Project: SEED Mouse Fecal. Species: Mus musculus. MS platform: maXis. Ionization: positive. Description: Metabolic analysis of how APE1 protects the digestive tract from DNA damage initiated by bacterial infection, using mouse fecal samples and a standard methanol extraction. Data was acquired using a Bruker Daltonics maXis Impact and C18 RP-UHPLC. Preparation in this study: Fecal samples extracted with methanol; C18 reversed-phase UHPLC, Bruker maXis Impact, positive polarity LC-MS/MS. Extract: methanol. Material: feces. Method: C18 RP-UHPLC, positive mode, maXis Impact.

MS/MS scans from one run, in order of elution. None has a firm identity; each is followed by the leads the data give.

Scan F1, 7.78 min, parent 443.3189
strong (>30%): 151.0771 [C9H11O2+] 191.1081 [C12H15O2+] 205.1242 [C13H17O2+]
medium (5-30%): 123.0829 149.0991 152.0800 177.0915 [C11H13O2+] 192.1142
weak (<5%): 81.0722 95.0877 107.0869 109.1027 121.1023 123.0418 123.1199 135.0838 135.1186 137.0595 137.0973 149.1356 159.1183 163.0751 163.1127 163.1515 165.0926 [C10H13O2+] 173.1320 176.0850 177.1301 181.0857 189.0932 190.1005 193.0864 203.1085 206.1276 237.1133 255.1218
Assignment: [M+H]+ of C28H42O4; a weak lead is CC(=CCCC1(C)CCc2c(C)c(O)cc(C)c2O1)CCC=C(C)CCCC(C)C(=O)O or something close to it. Likely class: Prenol lipids.
Ranked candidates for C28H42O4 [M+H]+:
- CC(=CCCC1(C)CCc2c(C)c(O)cc(C)c2O1)CCC=C(C)CCCC(C)C(=O)O 8%
- COc1cc(C)c2c(c1)CCC(C)(CCC=C(C)CCC=C(C)CCCC(C)C(=O)O)O2 8%
- CC(=CCCC1(C)CCc2cc(O)c(C)c(C)c2O1)CCC=C(C)CCCC(C)C(=O)O (in silico) 7%
- COC(=O)C(C)CCCC(C)=CCCC(C)=CCCC1(C)CCc2cc(O)cc(C)c2O1 4%
- not listed 73%

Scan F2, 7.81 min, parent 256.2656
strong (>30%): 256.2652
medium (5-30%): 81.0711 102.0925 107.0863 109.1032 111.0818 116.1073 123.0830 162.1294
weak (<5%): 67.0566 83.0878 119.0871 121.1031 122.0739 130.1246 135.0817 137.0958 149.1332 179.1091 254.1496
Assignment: Composition C16H34NO+; not identified further. This scan alone may not settle the call.

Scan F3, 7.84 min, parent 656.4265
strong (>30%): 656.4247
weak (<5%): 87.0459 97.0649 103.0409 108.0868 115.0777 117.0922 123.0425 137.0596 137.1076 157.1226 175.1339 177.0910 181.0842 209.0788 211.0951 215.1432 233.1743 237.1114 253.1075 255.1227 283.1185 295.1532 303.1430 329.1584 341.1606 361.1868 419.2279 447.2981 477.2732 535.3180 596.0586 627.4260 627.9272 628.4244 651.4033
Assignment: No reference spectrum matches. Formula: undetermined. Low-mass fragments fit 137.1076 C8H13N2+, 117.0922 C6H13O2+.

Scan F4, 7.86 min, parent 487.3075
strong (>30%): 197.0823 [C10H13O4+]
medium (5-30%): 95.0867 [C7H11+] 123.0436 123.0823 123.1184 [C9H15+] 133.1031 [C10H13+] 135.1207 137.0606 [C8H9O2+] 151.0766 [C9H11O2+] 151.1142 154.0647 169.0883 181.0889 182.0574 198.0869 205.0868 [C12H13O3+] 211.0973 [C11H15O4+] 219.1040 [C13H15O3+] 231.1011
weak (<5%): 107.0873 119.0846 121.1022 [C9H13+] 149.1349 159.1174 163.1491 [C12H19+] 193.0858 195.1038 199.0800 209.0824 221.0805 223.0971 [C12H15O4+] 235.1001 237.1149 [C13H17O4+] 245.1156 267.1229 291.2335
Assignment: Tentative composition C29H43O6+. This scan alone may not settle the call.

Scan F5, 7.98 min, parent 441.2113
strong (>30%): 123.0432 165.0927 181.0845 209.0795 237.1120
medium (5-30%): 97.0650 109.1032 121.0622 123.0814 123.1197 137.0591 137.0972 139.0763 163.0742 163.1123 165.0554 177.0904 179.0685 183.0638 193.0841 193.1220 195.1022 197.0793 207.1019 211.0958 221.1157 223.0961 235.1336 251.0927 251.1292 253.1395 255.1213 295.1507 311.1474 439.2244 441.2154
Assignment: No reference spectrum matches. Tentative formulas, best first: C20H34NaO9+ 0.15. Low-mass fragments fit 137.0972 C9H13O+, 123.0814 C8H11O+.

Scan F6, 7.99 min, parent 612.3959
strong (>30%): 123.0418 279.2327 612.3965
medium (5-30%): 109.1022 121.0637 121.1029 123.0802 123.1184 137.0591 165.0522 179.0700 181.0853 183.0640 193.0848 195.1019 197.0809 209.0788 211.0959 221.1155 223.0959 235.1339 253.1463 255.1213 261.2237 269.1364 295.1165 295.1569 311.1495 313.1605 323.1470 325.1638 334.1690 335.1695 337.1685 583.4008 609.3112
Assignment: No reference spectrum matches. Formula: undetermined. Low-mass fragments fit 123.1184 C9H15+, 121.1029 C9H13+, 109.1022 C8H13+.

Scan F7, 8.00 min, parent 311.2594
strong (>30%): 81.0709 [C6H9+] 95.0867 [C7H11+] 109.1023 [C8H13+] 147.1173 [C11H15+ (loss of C8H20O3)]
medium (5-30%): 67.0558 71.0875 79.0551 [C6H7+] 83.0855 [C6H11+] 91.0558 [C7H7+] 93.0712 [C7H9+] 97.0663 [C6H9O+] 97.1012 [C7H13+] 99.0816 [C6H11O+] 105.0713 [C8H9+] 107.0863 [C8H11+] 119.0864 [C9H11+ (loss of C10H24O3)] 121.0293 121.1022 [C9H13+ (loss of C10H22O3)] 123.0424 123.0841 123.1153 125.0965 [C8H13O+ (loss of C11H22O2)] 131.0856 [C10H11+ (loss of C9H24O3)] 135.1185 [C10H15+ (loss of C9H20O3)] 145.1021 [C11H13+ (loss of C8H22O3)] 149.1337 [C11H17+ (loss of C8H18O3)] 153.1272 165.1294 [C11H17O+ (loss of C8H18O2)] 167.1445 [C11H19O+ (loss of C8H16O2)] 173.1343 177.1649 [C13H21+ (loss of C6H14O3)] 179.0703 181.0852 261.2222 [C18H29O+ (loss of CH6O2)] 279.2340 [C18H31O2+ (loss of CH4O)] 309.1329
Assignment: A weak lead: FA 18:2;O methyl ester, C19H34O3, [M+H]+.

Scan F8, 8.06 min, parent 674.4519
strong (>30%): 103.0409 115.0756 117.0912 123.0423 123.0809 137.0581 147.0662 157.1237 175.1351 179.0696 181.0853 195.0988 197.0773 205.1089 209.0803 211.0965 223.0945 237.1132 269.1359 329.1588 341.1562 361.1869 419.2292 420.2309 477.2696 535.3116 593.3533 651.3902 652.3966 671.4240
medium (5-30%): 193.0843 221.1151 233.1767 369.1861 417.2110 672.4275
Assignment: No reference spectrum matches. Formula: undetermined. Low-mass fragments fit 157.1237 C9H17O2+.

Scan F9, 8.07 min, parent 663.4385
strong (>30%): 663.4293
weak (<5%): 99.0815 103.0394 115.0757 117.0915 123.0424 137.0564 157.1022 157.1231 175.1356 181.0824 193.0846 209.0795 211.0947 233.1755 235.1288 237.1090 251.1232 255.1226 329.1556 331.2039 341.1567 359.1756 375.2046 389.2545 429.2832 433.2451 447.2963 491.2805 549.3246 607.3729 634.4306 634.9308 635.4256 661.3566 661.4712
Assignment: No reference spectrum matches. Formula: undetermined. Low-mass fragments fit 157.1022 C12H13+, 103.0394 C4H7O3+, 99.0815 C6H11O+.

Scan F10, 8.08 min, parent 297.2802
strong (>30%): 79.0556 [C6H7+] 81.0707 [C6H9+] 83.0869 [C6H11+] 93.0710 [C7H9+] 95.0864 [C7H11+] 97.0659 [C6H9O+] 97.1023 [C7H13+] 107.0857 [C8H11+ (loss of C11H26O2)] 109.1019 [C8H13+ (loss of C11H24O2)] 121.1017 [C9H13+ (loss of C10H24O2)] 135.1177 [C10H15+ (loss of C9H22O2)] 149.1337 [C11H17+ (loss of C8H20O2)] 163.1470 247.2435 [C18H31+ (loss of CH6O2)]
medium (5-30%): 67.0554 [C5H7+] 69.0719 91.0554 [C7H7+] 111.0804 [C7H11O+ (loss of C12H26O)] 111.1172 [C8H15+ (loss of C11H22O2)] 123.0415 123.0828 123.1164 125.0969 [C8H13O+ (loss of C11H24O)] 136.1216 137.0948 137.1328 [C10H17+ (loss of C9H20O2)] 139.0761 139.1130 [C9H15O+ (loss of C10H22O)] 151.1494 [C11H19+ (loss of C8H18O2)] 167.1421 177.1630 191.1805 205.1950 237.1092 265.2501 295.1143
Assignment: Likely formula C19H36O2 ([M+H]+, ion C19H37O2+). Likely class: Fatty Acyls.

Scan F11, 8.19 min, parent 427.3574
strong (>30%): 165.0919 [C10H13O2+]
medium (5-30%): 95.0863 [C7H11+] 97.0661 [C6H9O+] 97.1031 107.0867 [C8H11+] 121.1010 123.0420 123.0832 123.1166 124.0856 133.1009 135.1182 [C10H15+] 137.0594 137.0968 [C9H13O+] 149.0992 163.1127 [C11H15O+] 166.0948 177.0902 179.1080 [C11H15O2+] 181.0826 191.1049 197.0774 201.1267 203.1083 [C13H15O2+] 205.1235 [C13H17O2+] 209.0792 223.0935 235.1344 237.1103 295.1486
weak (<5%): 121.0659 [C8H9O+] 137.1334 [C10H17+] 138.0646 139.0798 173.1359 231.1380
Assignment: Tentative composition C29H47O2+.

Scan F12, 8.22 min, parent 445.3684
strong (>30%): 165.0919 [C10H13O2+]
medium (5-30%): 97.0673 99.0434 107.0838 109.0660 [C7H9O+] 109.1028 [C8H13+] 123.0440 [C7H7O2+] 123.0826 123.1185 [C9H15+] 137.0566 137.0971 [C9H13O+] 149.0945 149.1301 155.0692 159.1194 161.1366 163.1148 166.0964 175.1123 [C12H15O+] 177.0897 179.1080 [C11H15O2+] 181.0840 183.0638 189.0916 [C12H13O2+] 191.1051 195.0672 197.0780 205.1217 209.0783 219.1384 [C14H19O2+] 231.1382 [C15H19O2+] 237.1146 255.1204 303.2370 313.1618 428.3677 [C29H48O2+•]
Assignment: Composition C29H49O3+; not identified further. This scan alone may not settle the call.

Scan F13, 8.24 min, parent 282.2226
strong (>30%): 134.0973 [C9H12N+ (loss of C11H16)] 282.2224 [precursor]
medium (5-30%): 135.1006 210.1289 [C15H16N+ (loss of C5H12)] 211.1367 [C15H17N+•]
weak (<5%): 81.0703 95.0875 106.0676 109.1021 121.1038 123.0820 137.0956 170.0967 171.0994 212.1359
Assignment: Tentatively N-phenyl-4-(2,4,4-trimethylpentan-2-yl)aniline, CC(C)(C)CC(C)(C)c1ccc(Nc2ccccc2)cc1 (C20H27N, [M+H]+). Likely class: Benzene and substituted derivatives.
Ranked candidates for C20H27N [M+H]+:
- N-phenyl-4-(2,4,4-trimethylpentan-2-yl)aniline, CC(C)(C)CC(C)(C)c1ccc(Nc2ccccc2)cc1 58%
- DBDPA, CC(C)(C)c1ccc(Nc2ccc(C(C)(C)C)cc2)cc1 10%
- 4-(2-methylheptan-2-yl)-N-phenylaniline, CCCCCC(C)(C)c1ccc(Nc2ccccc2)cc1 6%
- not listed 26%

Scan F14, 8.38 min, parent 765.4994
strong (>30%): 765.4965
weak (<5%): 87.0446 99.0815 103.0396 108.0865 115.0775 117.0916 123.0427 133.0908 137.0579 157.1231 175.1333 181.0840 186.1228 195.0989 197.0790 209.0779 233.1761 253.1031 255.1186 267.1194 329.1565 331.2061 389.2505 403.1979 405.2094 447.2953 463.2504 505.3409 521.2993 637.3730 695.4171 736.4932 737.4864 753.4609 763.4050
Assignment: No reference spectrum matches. Formula: undetermined. Low-mass fragments fit 103.0396 C4H7O3+, 99.0815 C6H11O+, 87.0446 C4H7O2+.

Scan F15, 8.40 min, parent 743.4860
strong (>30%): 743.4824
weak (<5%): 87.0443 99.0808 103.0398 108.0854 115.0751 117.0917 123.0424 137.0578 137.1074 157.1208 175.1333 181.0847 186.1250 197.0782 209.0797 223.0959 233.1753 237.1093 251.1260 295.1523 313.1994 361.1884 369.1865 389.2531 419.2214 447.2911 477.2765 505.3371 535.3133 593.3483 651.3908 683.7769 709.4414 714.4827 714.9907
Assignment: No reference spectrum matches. Formula: undetermined. Low-mass fragments fit 137.1074 C8H13N2+, 103.0398 C4H7O3+, 87.0443 C4H7O2+.

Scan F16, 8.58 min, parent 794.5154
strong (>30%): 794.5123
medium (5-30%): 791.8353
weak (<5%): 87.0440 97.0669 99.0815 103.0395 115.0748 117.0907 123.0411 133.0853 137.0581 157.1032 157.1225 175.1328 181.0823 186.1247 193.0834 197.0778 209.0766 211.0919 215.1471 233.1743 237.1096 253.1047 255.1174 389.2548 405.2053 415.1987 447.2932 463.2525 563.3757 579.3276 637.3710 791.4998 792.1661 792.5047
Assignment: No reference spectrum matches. Formula: undetermined. Low-mass fragments fit 157.1032 C12H13+, 103.0395 C4H7O3+, 99.0815 C6H11O+, 87.0440 C4H7O2+.
